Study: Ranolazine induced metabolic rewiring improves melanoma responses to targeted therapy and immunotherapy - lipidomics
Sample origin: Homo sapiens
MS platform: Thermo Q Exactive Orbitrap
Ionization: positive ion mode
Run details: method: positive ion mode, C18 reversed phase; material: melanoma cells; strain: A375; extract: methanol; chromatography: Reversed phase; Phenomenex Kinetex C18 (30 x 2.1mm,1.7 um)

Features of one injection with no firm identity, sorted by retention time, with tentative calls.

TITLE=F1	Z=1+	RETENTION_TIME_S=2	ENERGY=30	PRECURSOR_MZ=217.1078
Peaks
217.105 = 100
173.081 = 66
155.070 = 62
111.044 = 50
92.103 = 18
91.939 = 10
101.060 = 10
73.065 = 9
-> Low-mass fragments fit 101.060 C5H9O2+, 73.065 C4H9O+.

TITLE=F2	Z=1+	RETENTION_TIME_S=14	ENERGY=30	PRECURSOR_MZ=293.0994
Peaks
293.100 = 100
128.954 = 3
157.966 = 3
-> Tentative composition C10H10N10Na+. Another ion of the same compound would help confirm this.

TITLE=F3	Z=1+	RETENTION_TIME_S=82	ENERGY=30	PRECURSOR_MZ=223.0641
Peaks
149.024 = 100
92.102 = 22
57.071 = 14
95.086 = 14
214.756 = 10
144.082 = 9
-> Low-mass fragments fit 144.082 C10H10N+, 95.086 C7H11+. The spectrum may be mixed.

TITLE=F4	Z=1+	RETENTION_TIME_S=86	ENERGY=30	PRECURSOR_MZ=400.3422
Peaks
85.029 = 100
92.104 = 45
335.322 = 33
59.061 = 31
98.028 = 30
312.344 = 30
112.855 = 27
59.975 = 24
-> Tentative composition C23H46NO4+. Much of the strong signal is not assigned to this ion.

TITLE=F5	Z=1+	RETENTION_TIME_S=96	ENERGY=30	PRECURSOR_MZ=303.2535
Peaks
71.086 = 100 [C5H11+]
57.071 = 84 [C4H9+]
95.086 = 74 [C7H11+]
85.102 = 46 [C6H13+]
109.101 = 35 [C8H13+]
285.243 = 31
69.071 = 29 [C5H9+]
92.106 = 28
92.100 = 28
81.071 = 25 [C6H9+]
123.117 = 24 [C9H15+]
245.070 = 15
180.096 = 15
67.055 = 13 [C5H7+]
-> A weak lead: MG 14:0, C17H34O4, [M+H]+.

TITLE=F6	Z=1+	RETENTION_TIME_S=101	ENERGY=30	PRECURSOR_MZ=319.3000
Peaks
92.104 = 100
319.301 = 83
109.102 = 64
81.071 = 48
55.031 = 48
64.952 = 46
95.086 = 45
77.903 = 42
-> Tentative composition C22H39O+. Another ion of the same compound would help confirm this.

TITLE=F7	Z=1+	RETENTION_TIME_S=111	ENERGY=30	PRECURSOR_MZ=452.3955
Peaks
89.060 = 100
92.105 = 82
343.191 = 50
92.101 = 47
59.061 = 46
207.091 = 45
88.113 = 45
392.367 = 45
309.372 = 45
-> Tentative composition C24H54NO6+. The call may need more than this one scan. Much of the strong signal is not assigned to this ion.

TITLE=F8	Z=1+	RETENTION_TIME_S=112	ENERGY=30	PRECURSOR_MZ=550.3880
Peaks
184.073 = 100 [C9H12O4+•]
59.061 = 86
449.366 = 64 [C28H49O4+]
303.778 = 56
163.886 = 47
328.262 = 46
-> Tentative composition C28H57NO7P+. Likely class: Glycerophospholipids.

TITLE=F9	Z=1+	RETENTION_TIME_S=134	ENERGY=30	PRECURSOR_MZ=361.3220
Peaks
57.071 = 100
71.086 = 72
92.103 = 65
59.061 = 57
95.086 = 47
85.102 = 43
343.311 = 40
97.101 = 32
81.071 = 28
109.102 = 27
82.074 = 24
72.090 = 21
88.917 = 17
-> Probably MG 18:0, C21H42O4, as [M+H]+. What was isolated is the M+2 isotope of that ion.

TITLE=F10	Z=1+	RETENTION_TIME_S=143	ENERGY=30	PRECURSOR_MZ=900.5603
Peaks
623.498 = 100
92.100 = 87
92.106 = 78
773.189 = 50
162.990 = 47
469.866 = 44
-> A weak lead: PI 38:6, C47H79O13P, [M+NH4]+. Much of the strong signal is not assigned to this ion.

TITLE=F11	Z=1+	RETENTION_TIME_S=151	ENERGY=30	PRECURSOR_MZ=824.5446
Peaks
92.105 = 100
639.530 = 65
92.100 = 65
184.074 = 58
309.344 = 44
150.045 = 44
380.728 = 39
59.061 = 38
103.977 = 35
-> Tentative composition C45H79NO10P+. Much of the strong signal is not assigned to this ion.

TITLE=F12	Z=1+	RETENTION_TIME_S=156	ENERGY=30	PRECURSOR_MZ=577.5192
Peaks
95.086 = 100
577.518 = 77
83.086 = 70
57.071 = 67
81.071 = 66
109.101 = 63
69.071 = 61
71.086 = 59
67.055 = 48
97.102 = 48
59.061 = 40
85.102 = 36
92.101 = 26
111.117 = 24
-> Low-mass fragments fit 111.117 C8H15+, 109.101 C8H13+, 97.102 C7H13+, 95.086 C7H11+, 85.102 C6H13+, 83.086 C6H11+, 81.071 C6H9+, 71.086 C5H11+, 69.071 C5H9+, 67.055 C5H7+, 59.061 C2H7N2+.

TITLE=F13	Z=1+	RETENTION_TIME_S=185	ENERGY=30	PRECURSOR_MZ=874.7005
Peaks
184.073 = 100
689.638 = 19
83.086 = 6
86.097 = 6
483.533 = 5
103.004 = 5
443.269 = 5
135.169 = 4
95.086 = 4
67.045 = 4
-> Low-mass fragments fit 86.097 C5H12N+, 83.086 C6H11+.

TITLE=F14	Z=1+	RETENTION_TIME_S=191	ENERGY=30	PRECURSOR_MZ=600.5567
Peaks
81.071 = 100 [C6H9+]
95.086 = 83 [C7H11+]
313.274 = 51 [C19H37O3+]
69.071 = 45 [C5H9+]
93.070 = 45 [C7H9+]
121.102 = 43 [C9H13+]
67.055 = 34 [C5H7+]
297.308 = 33
109.101 = 30 [C8H13+]
88.113 = 28
-> Tentative composition C36H74NO5+. This scan alone may not settle the call.

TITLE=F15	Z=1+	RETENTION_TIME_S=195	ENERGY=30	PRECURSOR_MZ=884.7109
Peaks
184.073 = 100 [C5H15NO4P+]
254.643 = 8
439.098 = 7
70.748 = 7
66.935 = 6
-> Tentative composition C51H99NO8P+. Likely class: Glycerophospholipids.

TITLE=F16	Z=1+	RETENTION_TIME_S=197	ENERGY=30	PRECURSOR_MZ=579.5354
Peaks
57.071 = 100 [C4H9+]
71.086 = 99 [C5H11+]
95.086 = 77 [C7H11+]
579.535 = 76 [C37H71O4+ (precursor)]
85.102 = 68 [C6H13+]
81.071 = 52 [C6H9+]
109.102 = 44 [C8H13+]
83.086 = 40 [C6H11+]
97.102 = 33 [C7H13+]
67.055 = 28 [C5H7+]
69.071 = 26 [C5H9+]
123.117 = 23 [C9H15+]
111.117 = 14 [C8H15+]
239.237 = 14
-> Likely formula C37H72O5 ([M+H-H2O]+, ion C37H71O4+). Likely class: Glycerolipids.

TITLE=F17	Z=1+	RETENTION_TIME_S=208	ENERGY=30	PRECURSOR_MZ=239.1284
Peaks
123.081 = 100 [C8H11O+]
181.086 = 71 [C10H13O3+ (loss of C3H6O)]
89.060 = 61 [C4H9O2+]
95.087 = 59 [C7H11+]
107.086 = 59 [C8H11+]
102.128 = 55
109.102 = 54 [C8H13+]
83.086 = 53 [C6H11+]
92.105 = 51
123.118 = 51 [C9H15+]
199.129 = 51
179.108 = 48 [C11H15O2+ (loss of C2H4O2)]
69.071 = 48 [C5H9+]
133.102 = 47 [C10H13+]
-> Tentative composition C13H19O4+. The spectrum may be mixed.

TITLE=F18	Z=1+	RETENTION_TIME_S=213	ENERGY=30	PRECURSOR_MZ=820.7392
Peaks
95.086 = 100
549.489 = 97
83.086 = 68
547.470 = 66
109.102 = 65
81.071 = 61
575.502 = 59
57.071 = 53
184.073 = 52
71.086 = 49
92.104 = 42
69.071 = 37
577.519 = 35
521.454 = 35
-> Low-mass fragments fit 109.102 C8H13+, 95.086 C7H11+, 83.086 C6H11+, 81.071 C6H9+, 71.086 C5H11+, 69.071 C5H9+, 57.071 C4H9+.

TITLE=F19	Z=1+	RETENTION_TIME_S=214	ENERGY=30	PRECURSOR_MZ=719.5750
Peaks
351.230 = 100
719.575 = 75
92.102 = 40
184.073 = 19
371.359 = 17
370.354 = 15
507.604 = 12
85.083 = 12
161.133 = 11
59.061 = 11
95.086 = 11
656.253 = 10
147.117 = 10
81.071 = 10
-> The ion is C49H76NaO2+. Another ion of the same compound would help confirm this.

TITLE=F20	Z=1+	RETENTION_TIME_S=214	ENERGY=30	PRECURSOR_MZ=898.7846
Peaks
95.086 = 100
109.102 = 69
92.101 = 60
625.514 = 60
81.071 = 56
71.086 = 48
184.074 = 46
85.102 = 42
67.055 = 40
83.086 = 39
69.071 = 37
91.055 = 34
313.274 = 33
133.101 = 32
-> Low-mass fragments fit 133.101 C10H13+, 109.102 C8H13+, 95.086 C7H11+, 91.055 C7H7+, 85.102 C6H13+, 83.086 C6H11+, 81.071 C6H9+, 71.086 C5H11+, 69.071 C5H9+, 67.055 C5H7+. Commonly read as 91.055 (benzyl or tropylium), though other structures fit.

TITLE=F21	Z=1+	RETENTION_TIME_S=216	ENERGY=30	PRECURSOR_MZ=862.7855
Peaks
92.102 = 100
95.086 = 82 [C7H11+]
83.086 = 65 [C6H11+]
589.517 = 63
563.499 = 53
577.518 = 52
109.102 = 49 [C8H13+]
69.071 = 46 [C5H9+]
81.071 = 44 [C6H9+]
97.102 = 43 [C7H13+]
265.254 = 30 [C18H33O+]
241.276 = 27
189.098 = 25
736.769 = 24
-> The ion is C54H104NO6+. Likely class: Glycerolipids.

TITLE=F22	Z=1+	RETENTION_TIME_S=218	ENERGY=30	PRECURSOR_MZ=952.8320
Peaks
92.101 = 100
95.086 = 75 [C7H11+]
81.071 = 65 [C6H9+]
109.102 = 63 [C8H13+]
92.107 = 61
67.055 = 51 [C5H7+]
480.175 = 46
746.022 = 42
598.080 = 40
97.102 = 39 [C7H13+]
69.071 = 36 [C5H9+]
322.024 = 35
-> The ion is C61H110NO6+.

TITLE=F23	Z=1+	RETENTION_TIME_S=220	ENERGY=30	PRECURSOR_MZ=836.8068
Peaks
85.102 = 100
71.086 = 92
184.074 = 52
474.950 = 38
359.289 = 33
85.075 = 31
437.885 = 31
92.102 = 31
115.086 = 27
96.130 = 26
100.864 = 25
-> Low-mass fragments fit 85.102 C6H13+, 71.086 C5H11+.

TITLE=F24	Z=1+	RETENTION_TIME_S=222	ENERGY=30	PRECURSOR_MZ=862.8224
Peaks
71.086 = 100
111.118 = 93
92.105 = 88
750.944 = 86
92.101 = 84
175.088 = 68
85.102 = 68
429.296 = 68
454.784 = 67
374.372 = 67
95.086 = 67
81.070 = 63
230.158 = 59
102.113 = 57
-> Tentative composition C55H108NO5+. The call may need more than this one scan. Much of the strong signal is not assigned to this ion.

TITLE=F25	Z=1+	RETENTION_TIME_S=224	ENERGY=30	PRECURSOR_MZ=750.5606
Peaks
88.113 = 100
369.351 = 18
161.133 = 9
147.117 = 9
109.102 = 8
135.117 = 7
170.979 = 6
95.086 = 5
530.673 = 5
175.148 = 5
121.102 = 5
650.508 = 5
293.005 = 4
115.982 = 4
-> Low-mass fragments fit 161.133 C12H17+, 147.117 C11H15+, 135.117 C10H15+, 109.102 C8H13+, 88.113 C5H14N+. The spectrum may be mixed.

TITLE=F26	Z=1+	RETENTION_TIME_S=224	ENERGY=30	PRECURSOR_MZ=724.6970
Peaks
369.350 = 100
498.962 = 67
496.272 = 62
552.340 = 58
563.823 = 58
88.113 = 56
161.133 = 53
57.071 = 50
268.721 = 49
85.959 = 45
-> Tentative composition C49H90NO2+. Much of the strong signal is not assigned to this ion.

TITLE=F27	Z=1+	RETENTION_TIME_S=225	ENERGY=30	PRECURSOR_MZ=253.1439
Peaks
123.080 = 100 [C8H11O+]
107.086 = 53 [C8H11+]
113.060 = 51 [C6H9O2+]
119.086 = 46 [C9H11+]
227.251 = 44
147.117 = 44 [C11H15+]
123.117 = 43 [C9H15+]
121.101 = 42 [C9H13+]
101.953 = 38
115.076 = 37 [C6H11O2+]
81.071 = 37 [C6H9+]
95.086 = 36 [C7H11+]
108.004 = 33
93.984 = 32
-> Tentative composition C14H21O4+. The spectrum may be mixed.
Possible structures for C14H20O4 [M+H]+ (probability): 0.19 Talaperoxide d, CC1(C)CCC(=O)C2(C)OOC3CC12CCC3=O | 0.11 CC(=O)OC1CCC2(C)C(C)CC3C(=O)OC32C1 | 0.06 7,8a-diacetyl-4a-methyl-3,4,5,6,7,8-hexahydrochromen-2-one, CC(=O)C1CCC2(C)CCC(=O)OC2(C(C)=O)C1 | 0.64 none of these

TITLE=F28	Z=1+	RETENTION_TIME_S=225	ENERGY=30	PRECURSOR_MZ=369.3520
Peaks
369.352 = 100 [C27H45+ (precursor)]
147.117 = 59 [C11H15+]
161.133 = 56 [C12H17+]
109.102 = 48 [C8H13+]
95.086 = 45 [C7H11+]
135.117 = 39 [C10H15+]
81.071 = 34 [C6H9+]
149.133 = 26 [C11H17+]
175.148 = 25 [C13H19+]
83.086 = 23 [C6H11+]
121.102 = 19 [C9H13+]
215.180 = 18
133.102 = 15 [C10H13+]
97.102 = 15 [C7H13+]
-> [M+H-2H2O]+ of C27H48O2; a weak lead is 5-beta-cholestan-3-beta,6-beta-diol, CC(C)CCCC(C)C1CCC2C3CC(O)C4CC(O)CCC4(C)C3CCC12C or something close to it. Likely class: Steroids and steroid derivatives.
Possible structures (probability): 0.30 Cholesterol, CC(C)CCCC(C)C1CCC2C3CC=C4CC(O)CCC4(C)C3CCC12C as [M+H-H2O]+ | 0.05 5-beta-cholestan-3-beta,6-beta-diol, CC(C)CCCC(C)C1CCC2C3CC(O)C4CC(O)CCC4(C)C3CCC12C as [M+H-2H2O]+ | 0.65 none of these

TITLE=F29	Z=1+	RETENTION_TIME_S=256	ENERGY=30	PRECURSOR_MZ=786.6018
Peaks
184.074 = 100 [C5H15NO4P+]
287.540 = 11
665.656 = 10
92.102 = 8
161.763 = 8
149.644 = 7
76.177 = 7
59.642 = 7
61.177 = 6
-> The ion is C44H85NO8P+. Likely class: Glycerophospholipids.
